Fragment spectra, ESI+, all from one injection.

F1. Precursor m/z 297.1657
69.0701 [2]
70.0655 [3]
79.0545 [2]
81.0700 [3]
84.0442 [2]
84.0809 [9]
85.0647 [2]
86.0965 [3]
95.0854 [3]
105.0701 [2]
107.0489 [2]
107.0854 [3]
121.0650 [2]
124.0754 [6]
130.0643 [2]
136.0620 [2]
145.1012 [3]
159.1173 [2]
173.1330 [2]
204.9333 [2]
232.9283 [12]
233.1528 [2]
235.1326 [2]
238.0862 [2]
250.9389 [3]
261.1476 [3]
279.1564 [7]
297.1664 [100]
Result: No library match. Formula: undetermined. Losses from the precursor: H2O to 279.1564. Fragments with one fitting formula: 173.1330 C13H17+, 159.1173 C12H15+, 145.1012 C11H13+, 107.0854 C8H11+, 105.0701 C8H9+, 95.0854 C7H11+, 86.0965 C5H12N+, 84.0809 C5H10N+, 84.0442 C4H6NO+, 81.0700 C6H9+, 79.0545 C6H7+, 70.0655 C4H8N+, 69.0701 C5H9+. Elutes at 2.8 min.

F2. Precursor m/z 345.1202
81.0704 [9] (C6H9+)
84.0810 [6] (C5H10N+)
86.0965 [8] (C5H12N+)
93.0700 [7] (C7H9+)
95.0856 [10] (C7H11+)
97.0649 [7] (C6H9O+)
107.0858 [7] (C8H11+)
109.1014 [6] (C8H13+)
119.0856 [6] (C9H11+)
121.1012 [8]
123.0806 [8] (C8H11O+)
137.0601 [8] (C8H9O2+)
147.1172 [7] (C11H15+ loss of C8H3N2NaO3)
149.0965 [6] (C10H13O+ loss of C9H5N2NaO2)
161.1328 [6]
187.1112 [14] (C13H15O+ loss of C6H3N2NaO2)
202.0834 [11] (C10H13NNaO2+ loss of C9H5NO)
203.0875 [14]
219.1385 [8]
232.1098 [27] (C15H15NNa+ loss of C4H3NO3)
265.0888 [31]
273.1652 [16]
291.1951 [11]
309.0869 [10]
311.0943 [44]
326.1562 [7]
327.0969 [17]
345.1223 [100] (C19H18N2NaO3+ precursor)
Result: The ion is C19H18N2NaO3+. Likely class: Indoles and derivatives. Another ion of the same compound would help confirm this. (p = 0.98). Elutes at 3.0 min.

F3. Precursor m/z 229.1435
67.0546 [8] (C5H7+ loss of C7H14O4)
69.0704 [6] (C5H9+ loss of C7H12O4)
81.0701 [27] (C6H9+ loss of C6H12O4)
83.0492 [4] (C5H7O+ loss of C7H14O3)
83.0856 [5] (C6H11+ loss of C6H10O4)
91.0543 [13] (C7H7+ loss of C5H14O4)
93.0698 [6] (C7H9+ loss of C5H12O4)
95.0856 [5] (C7H11+ loss of C5H10O4)
97.0649 [7] (C6H9O+ loss of C6H12O3)
105.0699 [20] (C8H9+ loss of C4H12O4)
107.0854 [8] (C8H11+ loss of C4H10O4)
109.0647 [5] (C7H9O+ loss of C5H12O3)
109.1009 [4] (C8H13+ loss of C4H8O4)
119.0856 [16] (C9H11+ loss of C3H10O4)
121.1011 [12]
123.1168 [25] (C9H15+ loss of C3H6O4)
133.1010 [7] (C10H13+ loss of C2H8O4)
147.1169 [100] (C11H15+ loss of CH6O4)
148.1200 [13]
157.1013 [18] (C12H13+ loss of H8O4)
165.1274 [45] (C11H17O+ loss of CH2O2 + H2O)
166.1308 [7]
175.1119 [26] (C12H15O+ loss of 3 H2O)
193.1226 [10] (C12H17O2+ loss of 2 H2O)
211.1330 [6] (C12H19O3+ loss of H2O)
229.1436 [100] (C12H21O4+ precursor)
Result: Likely the lipid FA 12:2;O2 (C12H20O4, [M+H]+). (p = 0.77). Elutes at 2.9 min.

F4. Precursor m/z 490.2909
72.0811 [51] (C4H10N+)
137.0597 [32] (C8H9O2+)
179.0703 [11] (C10H11O3+)
249.1599 [6] (C14H21N2O2+)
250.1437 [100] (C14H20NO3+)
251.1470 [15]
267.1701 [79] (C14H23N2O3+)
268.1734 [13]
445.2334 [58] (C24H33N2O6+ loss of C2H7N)
446.2364 [18]
Result: Ion formula probably C26H40N3O6+. (p = 0.55). Elutes at 2.9 min.

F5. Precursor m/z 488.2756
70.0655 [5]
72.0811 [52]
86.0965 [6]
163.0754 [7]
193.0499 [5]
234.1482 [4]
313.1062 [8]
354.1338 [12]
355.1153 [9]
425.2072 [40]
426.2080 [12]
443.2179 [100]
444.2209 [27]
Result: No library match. Formula: undetermined. Losses from the precursor: C2H7N to 443.2179. Fragments with one fitting formula: 86.0965 C5H12N+, 72.0811 C4H10N+, 70.0655 C4H8N+. Elutes at 2.7 min.

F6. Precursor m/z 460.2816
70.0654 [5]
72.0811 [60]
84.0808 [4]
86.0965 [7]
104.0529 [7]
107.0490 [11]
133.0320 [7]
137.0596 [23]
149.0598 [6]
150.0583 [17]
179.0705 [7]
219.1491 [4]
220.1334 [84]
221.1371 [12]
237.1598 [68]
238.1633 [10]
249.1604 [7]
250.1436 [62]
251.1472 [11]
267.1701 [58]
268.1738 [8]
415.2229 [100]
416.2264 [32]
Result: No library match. Formula: undetermined. Losses from the precursor: C2H7N to 415.2229. Fragments with one fitting formula: 86.0965 C5H12N+, 72.0811 C4H10N+, 70.0654 C4H8N+. Elutes at 2.8 min.

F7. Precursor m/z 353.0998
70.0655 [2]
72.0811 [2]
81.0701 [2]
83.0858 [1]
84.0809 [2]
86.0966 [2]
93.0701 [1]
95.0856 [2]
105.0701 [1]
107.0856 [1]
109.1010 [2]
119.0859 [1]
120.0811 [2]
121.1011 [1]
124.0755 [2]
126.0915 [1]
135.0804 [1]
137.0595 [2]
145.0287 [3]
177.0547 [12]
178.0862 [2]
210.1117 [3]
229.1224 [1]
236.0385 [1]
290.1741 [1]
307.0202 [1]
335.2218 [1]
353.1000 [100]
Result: Possibly a dimer of the ion at 177.0547. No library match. Formula candidates: C12H21N2O8S+ (97% of fragment height). Fragments with one fitting formula: 126.0915 C7H12NO+, 120.0811 C8H10N+, 119.0859 C9H11+, 109.1010 C8H13+, 107.0856 C8H11+, 105.0701 C8H9+, 95.0856 C7H11+, 93.0701 C7H9+, 86.0966 C5H12N+, 84.0809 C5H10N+, 83.0858 C6H11+, 81.0701 C6H9+, 72.0811 C4H10N+, 70.0655 C4H8N+. Elutes at 2.9 min.

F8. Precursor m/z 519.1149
148.0039 [23]
271.0600 [100] (C15H11O5+)
272.0633 [16]
Result: Tentatively Malonylgenistin, O=C(O)CC(=O)OCC1OC(Oc2cc(O)c3c(=O)c(-c4ccc(O)cc4)coc3c2)C(O)C(O)C1O or a related isomer (C24H22O13, [M+H]+). This scan alone may not settle the call. (p = 0.60). Elutes at 2.9 min.
Possible structures (probability): Malonylgenistin, O=C(O)CC(=O)OCC1OC(Oc2cc(O)c3c(=O)c(-c4ccc(O)cc4)coc3c2)C(O)C(O)C1O as [M+H]+, p=0.08; Pelargonidin 3-O-(6-O-malonyl-glucoside), O=C(O)CC(=O)OCC1OC(Oc2cc3c(O)cc(O)cc3[o+]c2-c2ccc(O)cc2)C(O)C(O)C1O as [M]+, p=0.04; none of these, p=0.88

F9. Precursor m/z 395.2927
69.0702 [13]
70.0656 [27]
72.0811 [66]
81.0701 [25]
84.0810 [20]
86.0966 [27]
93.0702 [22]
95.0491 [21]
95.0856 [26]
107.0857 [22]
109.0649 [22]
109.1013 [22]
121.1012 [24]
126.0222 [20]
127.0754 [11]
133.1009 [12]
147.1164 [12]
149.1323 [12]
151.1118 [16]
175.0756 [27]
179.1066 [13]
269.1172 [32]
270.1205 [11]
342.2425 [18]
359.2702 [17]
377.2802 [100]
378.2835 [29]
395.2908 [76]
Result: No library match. Formula: undetermined. Fragments with one fitting formula: 149.1323 C11H17+, 147.1164 C11H15+, 133.1009 C10H13+, 109.1013 C8H13+, 107.0857 C8H11+, 95.0856 C7H11+, 93.0702 C7H9+, 86.0966 C5H12N+, 84.0810 C5H10N+, 81.0701 C6H9+, 72.0811 C4H10N+, 70.0656 C4H8N+, 69.0702 C5H9+. Elutes at 2.8 min.

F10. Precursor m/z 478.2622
70.0656 [12] (C4H8N+)
72.0811 [9] (C4H10N+)
81.0700 [7] (C6H9+)
84.0809 [11] (C5H10N+)
85.0650 [7] (C5H9O+)
86.0966 [11] (C5H12N+)
95.0856 [9] (C7H11+)
107.0853 [16] (C8H11+)
119.0854 [14] (C9H11+)
123.0803 [11] (C8H11O+)
126.0220 [100] (C2H8NO3S+)
133.1012 [16] (C10H13+)
147.1166 [8] (C11H15+)
149.0962 [10] (C10H13O+)
157.1012 [7] (C12H13+)
175.1117 [9] (C12H15O+)
185.1320 [8] (C14H17+)
199.1476 [8] (C15H19+)
208.0638 [18] (C7H14NO4S+)
211.1490 [16] (C16H19+)
225.1638 [18] (C17H21+)
229.1586 [23] (C16H21O+)
243.1748 [25] (C17H23O+)
335.2368 [29] (C24H31O+ loss of C2H9NO4S)
336.2403 [9]
353.2477 [53] (C24H33O2+ loss of C2H7NO3S)
354.2513 [21]
478.2619 [50] (C26H40NO5S+ precursor)
Result: C26H40NO5S+; most likely C26H43NO7S as [M+H-2H2O]+. No structure assigned. Likely class: Steroids and steroid derivatives. (p = 0.73). Elutes at 2.9 min.
Possible structures (probability): CC(CCC(=O)NCCS(=O)(=O)O)C1CCC2C3C=CC4CC(=O)CCC4(C)C3CC(O)C12C as [M+H-H2O]+ (in silico), p=0.07; CC(CCC(=O)NCCS(=O)(=O)O)C1CCC2=C3CCC4CC(=O)CCC4(C)C3C=CC21C as [M+H]+ (in silico), p=0.04; none of these, p=0.89

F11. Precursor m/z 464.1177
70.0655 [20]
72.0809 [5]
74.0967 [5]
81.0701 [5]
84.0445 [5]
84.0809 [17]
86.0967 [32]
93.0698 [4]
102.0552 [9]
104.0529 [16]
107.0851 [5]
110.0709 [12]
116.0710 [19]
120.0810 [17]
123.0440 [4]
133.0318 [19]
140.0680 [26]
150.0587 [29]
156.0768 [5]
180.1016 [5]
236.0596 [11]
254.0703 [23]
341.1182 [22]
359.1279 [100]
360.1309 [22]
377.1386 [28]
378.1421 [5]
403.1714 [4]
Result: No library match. Formula: undetermined. Fragments with one fitting formula: 120.0810 C8H10N+, 116.0710 C5H10NO2+, 110.0709 C5H8N3+, 107.0851 C8H11+, 102.0552 C4H8NO2+, 86.0967 C5H12N+, 84.0809 C5H10N+, 84.0445 C4H6NO+, 74.0967 C4H12N+, 72.0809 C4H10N+, 70.0655 C4H8N+. Elutes at 2.7 min.

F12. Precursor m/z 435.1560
70.0655 [22] (C4H8N+)
72.0811 [13] (C4H10N+)
81.0701 [8] (C6H9+)
84.0809 [15] (C5H10N+)
85.0648 [4] (C5H9O+)
86.0966 [23] (C5H12N+)
88.0394 [4] (C3H6NO2+)
93.0698 [4] (C7H9+)
95.0857 [5] (C7H11+)
107.0856 [10] (C8H11+)
109.0648 [5] (C7H9O+)
116.0707 [10] (C5H10NO2+)
120.0810 [9] (C8H10N+)
121.1011 [9]
123.0442 [5] (C7H7O2+)
126.0218 [4] (C2H8NO3S+)
130.0865 [4] (C6H12NO2+)
133.1009 [4] (C10H13+)
137.0967 [4] (C9H13O+)
147.1165 [4] (C11H15+)
273.0760 [4] (C10H18NaO5S+ loss of C9H10N2O)
275.1985 [4] (C16H28NaO2+ loss of C3N2O4S)
293.2110 [12]
305.0926 [10] (C13H18N2NaO3S+ loss of C6H10O3)
319.2257 [4]
337.2381 [4]
417.1429 [4] (C19H26N2NaO5S+ loss of H2O)
435.1553 [100] (C19H28N2NaO6S+ precursor)
Result: C19H28N2NaO6S+; most likely C19H28N2O6S as [M+Na]+. No structure assigned. This scan alone may not settle the call. (p = 0.78). Elutes at 2.7 min.
Possible structures for C19H28N2O6S [M+Na]+ (probability): CC(C)(CO)C(O)C(=O)NCCC(=O)NCCSC(=O)C(O)c1ccccc1 (in silico), p=0.12; CC(C)(CO)C(O)C(=O)NCCC(=O)NCCSC(=O)Cc1ccc(O)cc1 (in silico), p=0.03; none of these, p=0.85

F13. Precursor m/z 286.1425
107.0492 [23] (C7H7O+ hydroxybenzyl)
121.0649 [100] (C8H9O+ (*CCc1ccc(O)cc1))
122.0682 [8]
138.0914 [37] (C8H12NO+ (*NCCc1ccc(O)cc1))
225.0913 [18] (C15H13O2+ loss of C2H7NO)
226.0954 [4]
286.1438 [13] (C17H20NO3+ precursor)
Result: Likely 3-(4-hydroxyphenyl)-N-[2-(4-hydroxyphenyl)ethyl]propanamide, O=C(CCc1ccc(O)cc1)NCCc1ccc(O)cc1 (C17H19NO3, [M+H]+). Likely class: Phenols. (p = 0.71). Elutes at 2.8 min.
Possible structures for C17H19NO3 [M+H]+ (probability): 3-(4-hydroxyphenyl)-N-[2-(4-hydroxyphenyl)ethyl]propanamide, O=C(CCc1ccc(O)cc1)NCCc1ccc(O)cc1, p=0.71; none of these, p=0.29

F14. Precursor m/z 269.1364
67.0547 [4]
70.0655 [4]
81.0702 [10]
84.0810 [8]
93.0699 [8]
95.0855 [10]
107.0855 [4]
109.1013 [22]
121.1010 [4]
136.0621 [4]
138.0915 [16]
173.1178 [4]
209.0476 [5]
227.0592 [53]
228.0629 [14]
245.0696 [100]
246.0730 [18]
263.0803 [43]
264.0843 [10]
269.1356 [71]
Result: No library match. Formula: undetermined. Fragments with one fitting formula: 109.1013 C8H13+, 95.0855 C7H11+, 93.0699 C7H9+, 84.0810 C5H10N+, 81.0702 C6H9+. Elutes at 2.7 min.

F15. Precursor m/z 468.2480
110.0714 [74] (C5H8N3+)
156.0770 [100] (C6H10N3O2+)
157.0809 [6]
344.1733 [16] (C19H24N2O4+•)
468.2484 [5] (C26H34N3O5+ precursor)
Result: Ion formula probably C26H34N3O5+. This spectrum alone may not be enough to confirm it. (p = 0.66). Elutes at 3.0 min.

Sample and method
Source: Mus musculus
Acquired on: Q Exactive
Preparation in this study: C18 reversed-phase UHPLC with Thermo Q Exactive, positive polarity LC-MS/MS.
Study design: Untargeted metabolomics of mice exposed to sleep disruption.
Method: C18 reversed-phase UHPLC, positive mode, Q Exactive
Treatment: sleep disruption (group not specified)
Strain: C57BL/6N
Project: ONR MouseStudy
Keywords: Sleep disruption
Accession: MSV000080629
